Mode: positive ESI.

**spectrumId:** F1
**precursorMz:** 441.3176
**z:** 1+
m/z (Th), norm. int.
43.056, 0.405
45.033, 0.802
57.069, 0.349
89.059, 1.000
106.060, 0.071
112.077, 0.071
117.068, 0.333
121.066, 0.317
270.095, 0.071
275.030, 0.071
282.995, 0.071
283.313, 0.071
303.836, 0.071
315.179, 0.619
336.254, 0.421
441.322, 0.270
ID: Low-mass fragments fit 57.069 C4H9+, 45.033 C2H5O+. Retention time: 1778 s. CE 20.

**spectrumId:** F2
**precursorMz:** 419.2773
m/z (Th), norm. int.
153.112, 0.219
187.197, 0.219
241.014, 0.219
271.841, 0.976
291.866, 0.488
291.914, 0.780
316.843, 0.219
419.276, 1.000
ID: Tentative composition C25H39O5+. Much of the strong signal is not assigned to this ion. Retention time: 1779 s. CE 20.

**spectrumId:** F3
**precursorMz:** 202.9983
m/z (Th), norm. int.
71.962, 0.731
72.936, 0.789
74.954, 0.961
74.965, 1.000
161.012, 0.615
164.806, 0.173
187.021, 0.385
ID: Likely inorganic or metal-containing ion. Estimated probability 0.65. Retention time: 1779 s. CE 20.

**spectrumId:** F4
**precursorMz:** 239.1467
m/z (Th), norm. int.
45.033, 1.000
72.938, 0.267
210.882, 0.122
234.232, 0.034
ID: C10H23O6+; most likely C10H22O6 as [M+H]+. No structure assigned. This scan alone may not settle the call. Estimated probability 0.90. Retention time: 1779 s. CE 20.
Ranked candidates for C10H22O6 [M+H]+: pentaethylene glycol, OCCOCCOCCOCCOCCO, p=0.26; none of these, p=0.74

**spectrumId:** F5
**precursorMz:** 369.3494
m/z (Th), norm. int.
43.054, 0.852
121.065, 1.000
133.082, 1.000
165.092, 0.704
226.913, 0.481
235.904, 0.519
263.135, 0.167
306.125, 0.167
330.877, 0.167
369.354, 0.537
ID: Low-mass fragments fit 121.065 C8H9O+, 43.054 C3H7+. Retention time: 1779 s. CE 20.

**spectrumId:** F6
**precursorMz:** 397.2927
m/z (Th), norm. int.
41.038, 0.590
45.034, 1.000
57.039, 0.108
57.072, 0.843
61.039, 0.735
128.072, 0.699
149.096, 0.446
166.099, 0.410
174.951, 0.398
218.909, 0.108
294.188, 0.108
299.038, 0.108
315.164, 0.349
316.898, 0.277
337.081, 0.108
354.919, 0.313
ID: Low-mass fragments fit 149.096 C10H13O+, 45.034 C2H5O+, 41.038 C3H5+. Retention time: 1780 s. CE 20.

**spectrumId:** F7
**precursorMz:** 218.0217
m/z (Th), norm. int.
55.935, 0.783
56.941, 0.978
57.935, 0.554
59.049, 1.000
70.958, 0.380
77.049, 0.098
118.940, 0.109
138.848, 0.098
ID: Likely inorganic or metal-containing ion. Estimated probability 0.80. Retention time: 1780 s. CE 20.

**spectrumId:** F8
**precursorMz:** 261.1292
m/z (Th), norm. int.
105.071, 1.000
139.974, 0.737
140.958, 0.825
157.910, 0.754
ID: The ion is C10H22NaO6+. This ion alone may not settle the call. Retention time: 1780 s. CE 20.

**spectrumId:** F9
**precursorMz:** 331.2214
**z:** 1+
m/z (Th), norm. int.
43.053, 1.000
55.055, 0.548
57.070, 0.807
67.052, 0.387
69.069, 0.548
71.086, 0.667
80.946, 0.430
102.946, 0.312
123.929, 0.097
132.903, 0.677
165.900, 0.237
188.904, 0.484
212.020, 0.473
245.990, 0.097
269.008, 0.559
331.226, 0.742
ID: Low-mass fragments fit 69.069 C5H9+, 57.070 C4H9+. Retention time: 1780 s. CE 20.

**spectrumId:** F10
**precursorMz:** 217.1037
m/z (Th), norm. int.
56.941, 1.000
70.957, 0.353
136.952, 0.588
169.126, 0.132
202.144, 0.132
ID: Likely inorganic or metal-containing ion. This scan alone may not settle the call. Estimated probability 0.78. Retention time: 1780 s. CE 20.

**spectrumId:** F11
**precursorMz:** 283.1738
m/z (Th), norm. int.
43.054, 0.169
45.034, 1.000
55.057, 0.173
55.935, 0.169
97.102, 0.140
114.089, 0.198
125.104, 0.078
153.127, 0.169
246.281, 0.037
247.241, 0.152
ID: C12H27O7+; most likely C12H26O7 as [M+H]+. No structure assigned. This scan alone may not settle the call. Estimated probability 0.79. The spectrum may be mixed. Retention time: 1780 s. CE 20.
Ranked candidates for C12H26O7 [M+H]+: Hexaethylene glycol, OCCOCCOCCOCCOCCOCCO, p=0.18; OCCOCC(CCO)(COCCO)COCCO, p=0.08; none of these, p=0.74

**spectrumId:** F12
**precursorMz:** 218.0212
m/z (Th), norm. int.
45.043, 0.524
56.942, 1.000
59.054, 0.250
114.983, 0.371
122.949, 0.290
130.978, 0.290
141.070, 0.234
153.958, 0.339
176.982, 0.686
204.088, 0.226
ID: Likely inorganic or metal-containing ion. Estimated probability 0.65. Retention time: 1781 s. CE 20.

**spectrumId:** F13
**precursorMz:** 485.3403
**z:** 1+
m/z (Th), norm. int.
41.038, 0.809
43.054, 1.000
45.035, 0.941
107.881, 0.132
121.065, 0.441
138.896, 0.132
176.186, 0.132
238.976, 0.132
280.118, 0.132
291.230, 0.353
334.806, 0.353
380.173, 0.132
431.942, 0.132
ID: Low-mass fragments fit 43.054 C3H7+, 41.038 C3H5+. Retention time: 1781 s. CE 20.

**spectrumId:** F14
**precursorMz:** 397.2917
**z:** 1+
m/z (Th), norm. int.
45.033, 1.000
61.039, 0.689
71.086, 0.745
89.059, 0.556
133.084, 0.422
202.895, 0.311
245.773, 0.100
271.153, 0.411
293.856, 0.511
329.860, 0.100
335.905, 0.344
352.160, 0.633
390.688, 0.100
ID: Low-mass fragments fit 89.059 C4H9O2+, 45.033 C2H5O+. Commonly read as 89.059 (polyethylene glycol unit), though other structures fit. Retention time: 1781 s. CE 20.

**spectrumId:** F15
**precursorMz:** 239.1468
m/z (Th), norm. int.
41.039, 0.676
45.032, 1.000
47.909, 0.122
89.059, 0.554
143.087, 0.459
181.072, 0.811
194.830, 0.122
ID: The ion is C10H23O6+. This scan alone may not settle the call. Retention time: 1781 s. CE 20.

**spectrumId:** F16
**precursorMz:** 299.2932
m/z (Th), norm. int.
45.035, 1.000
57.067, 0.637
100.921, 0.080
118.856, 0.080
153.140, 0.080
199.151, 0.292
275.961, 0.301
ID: Tentative composition C19H39O2+. Much of the strong signal is not assigned to this ion. Retention time: 1782 s. CE 20.

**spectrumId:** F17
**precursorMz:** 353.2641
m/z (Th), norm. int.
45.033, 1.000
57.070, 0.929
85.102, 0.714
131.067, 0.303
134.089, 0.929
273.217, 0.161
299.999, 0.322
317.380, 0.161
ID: Low-mass fragments fit 57.070 C4H9+, 45.033 C2H5O+. Retention time: 1782 s. CE 20.

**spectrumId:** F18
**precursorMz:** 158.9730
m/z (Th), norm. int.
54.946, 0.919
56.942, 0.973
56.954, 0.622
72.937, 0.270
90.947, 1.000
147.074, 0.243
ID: Likely inorganic or metal-containing ion. Estimated probability 0.65. Retention time: 1782 s. CE 20.

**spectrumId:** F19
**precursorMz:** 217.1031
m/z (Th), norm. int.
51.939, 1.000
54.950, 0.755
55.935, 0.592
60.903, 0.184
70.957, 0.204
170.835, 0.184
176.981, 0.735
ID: Likely inorganic or metal-containing ion. This scan alone may not settle the call. Estimated probability 0.78. Retention time: 1783 s. CE 20.

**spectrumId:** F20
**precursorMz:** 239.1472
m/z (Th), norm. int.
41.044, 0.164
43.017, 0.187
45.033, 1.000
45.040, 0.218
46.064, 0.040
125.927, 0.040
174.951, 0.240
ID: C10H23O6+; most likely C10H22O6 as [M+H]+. No structure assigned. Class: Organooxygen compounds. This scan alone may not settle the call. Estimated probability 0.90. Retention time: 1783 s. CE 20.
Ranked candidates for C10H22O6 [M+H]+: pentaethylene glycol, OCCOCCOCCOCCOCCO, p=0.26; none of these, p=0.74

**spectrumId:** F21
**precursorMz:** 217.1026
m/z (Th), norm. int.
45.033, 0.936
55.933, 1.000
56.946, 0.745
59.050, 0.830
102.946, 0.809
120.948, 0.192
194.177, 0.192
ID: Likely inorganic or metal-containing ion. This scan alone may not settle the call. Estimated probability 0.78. Retention time: 1783 s. CE 20.

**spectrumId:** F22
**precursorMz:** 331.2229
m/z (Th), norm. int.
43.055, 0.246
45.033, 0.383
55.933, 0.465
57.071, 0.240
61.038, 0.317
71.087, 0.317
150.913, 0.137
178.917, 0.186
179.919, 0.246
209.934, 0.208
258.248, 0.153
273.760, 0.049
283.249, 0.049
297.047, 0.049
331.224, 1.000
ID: Low-mass fragments fit 45.033 C2H5O+, 43.055 C3H7+. Retention time: 1783 s. CE 20.

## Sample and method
Organism: Homo sapiens
Acquired on: Bruker TIMS tof MS
Study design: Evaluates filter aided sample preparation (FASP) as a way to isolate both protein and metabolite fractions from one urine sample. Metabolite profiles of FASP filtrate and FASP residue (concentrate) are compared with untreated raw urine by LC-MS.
Extract: FASP residue (concentrate)
Material: urine
Sample metadata: chromatography: Reversed phase; Bruker Intensity Solo 1.8 C18-2 (2.1 × 100 mm 1.8 μm 90 Å)
Dataset: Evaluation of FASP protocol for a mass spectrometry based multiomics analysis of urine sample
